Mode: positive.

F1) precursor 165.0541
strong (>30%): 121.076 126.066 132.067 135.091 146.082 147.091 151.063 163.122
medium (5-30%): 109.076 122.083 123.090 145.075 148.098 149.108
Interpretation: Tentative composition C9H9O3+. Much of the strong signal is not assigned to this ion. tR 0.4 min.

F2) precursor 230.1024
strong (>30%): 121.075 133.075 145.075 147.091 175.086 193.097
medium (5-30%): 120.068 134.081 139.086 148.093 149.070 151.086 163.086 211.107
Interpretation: Tentative composition C10H16NO5+. The call may need more than this one scan. Much of the strong signal is not assigned to this ion. tR 0.4 min.

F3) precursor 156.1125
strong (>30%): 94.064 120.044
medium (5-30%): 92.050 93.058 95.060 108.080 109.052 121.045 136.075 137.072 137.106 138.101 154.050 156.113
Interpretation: Precursor loses H2O to 138.101. Small ions: 95.060 C5H7N2+, 94.064 C6H8N+. tR 0.4 min.

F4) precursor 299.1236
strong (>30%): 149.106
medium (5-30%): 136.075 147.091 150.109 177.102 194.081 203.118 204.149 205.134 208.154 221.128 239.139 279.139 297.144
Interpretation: Tentative composition C13H19N2O6+. This scan alone may not settle the call. Confidence 0.80. tR 0.4 min.

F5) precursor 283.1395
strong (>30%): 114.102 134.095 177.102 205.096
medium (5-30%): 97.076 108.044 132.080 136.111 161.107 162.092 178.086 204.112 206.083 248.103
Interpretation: Ion C12H19N4O4+, likely [M+H]+ of C12H18N4O4; structure open. Class: Carboxylic acids and derivatives. This scan alone may not settle the call. Confidence 0.87. tR 0.5 min.

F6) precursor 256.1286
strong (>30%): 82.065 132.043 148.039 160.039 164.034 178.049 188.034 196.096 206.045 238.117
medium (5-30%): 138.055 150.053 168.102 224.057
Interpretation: Tentative composition C11H18N3O4+. Another ion of the same compound would help confirm this. Confidence 0.63. tR 0.5 min.

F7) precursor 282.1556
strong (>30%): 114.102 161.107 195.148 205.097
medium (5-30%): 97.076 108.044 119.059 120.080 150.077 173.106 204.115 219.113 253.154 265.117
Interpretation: Candidate ion formulas, none certain: C12H20N5O3+ (score 0.18, explains 87%). Small ions: 161.107 C10H13N2+, 120.080 C8H10N+, 97.076 C5H9N2+. Commonly read as 120.080 (phenylalanine immonium), though other structures fit. tR 0.5 min.

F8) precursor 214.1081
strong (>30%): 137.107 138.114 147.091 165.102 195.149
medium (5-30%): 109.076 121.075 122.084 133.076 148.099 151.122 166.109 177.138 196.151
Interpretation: Small ions: 147.091 C9H11N2+, 137.107 C8H13N2+, 121.075 C7H9N2+. tR 0.6 min.

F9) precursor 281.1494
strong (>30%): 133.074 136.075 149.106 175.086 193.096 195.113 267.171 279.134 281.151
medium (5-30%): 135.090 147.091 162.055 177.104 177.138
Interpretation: Tentative composition C14H21N2O4+. Confidence 0.75. tR 0.6 min.

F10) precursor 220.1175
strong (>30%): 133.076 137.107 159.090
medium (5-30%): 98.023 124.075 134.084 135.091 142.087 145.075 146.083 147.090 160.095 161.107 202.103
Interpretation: Ion formula C9H18NO5+; adduct and structure open. Much of the strong signal is not assigned to this ion. tR 0.6 min.

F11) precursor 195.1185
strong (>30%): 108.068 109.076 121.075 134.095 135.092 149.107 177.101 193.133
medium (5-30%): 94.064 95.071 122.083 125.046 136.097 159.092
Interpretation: No annotation. tR 0.6 min.

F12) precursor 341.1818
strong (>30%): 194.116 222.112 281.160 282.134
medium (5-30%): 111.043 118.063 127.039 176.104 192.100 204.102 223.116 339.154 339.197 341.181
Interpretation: Precursor loses C2H4O2 to 281.160. tR 0.7 min.

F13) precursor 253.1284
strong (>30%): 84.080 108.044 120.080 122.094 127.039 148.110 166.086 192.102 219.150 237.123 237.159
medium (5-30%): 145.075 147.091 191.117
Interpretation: Tentative composition C11H17N4O3+. This scan alone may not settle the call. Confidence 0.81. tR 0.7 min.

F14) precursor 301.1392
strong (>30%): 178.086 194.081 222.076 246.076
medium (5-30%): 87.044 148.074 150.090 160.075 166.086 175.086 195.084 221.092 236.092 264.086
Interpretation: Ion formula C13H21N2O6+; adduct and structure open. This scan alone may not settle the call. Confidence 0.94. tR 0.7 min.

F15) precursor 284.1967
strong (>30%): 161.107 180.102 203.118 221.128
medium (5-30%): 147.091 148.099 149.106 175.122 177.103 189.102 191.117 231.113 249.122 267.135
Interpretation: Tentative composition C14H26N3O3+. This scan alone may not settle the call. Confidence 0.83. tR 0.7 min.

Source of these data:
Organism or sample type: Solanum tuberosum
MS platform: maXis
Preparation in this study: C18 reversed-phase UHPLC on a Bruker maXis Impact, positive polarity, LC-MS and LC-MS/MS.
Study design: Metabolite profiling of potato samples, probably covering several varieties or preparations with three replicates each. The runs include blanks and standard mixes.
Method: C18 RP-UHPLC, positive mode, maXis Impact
Study: Food potato 2018
Accession: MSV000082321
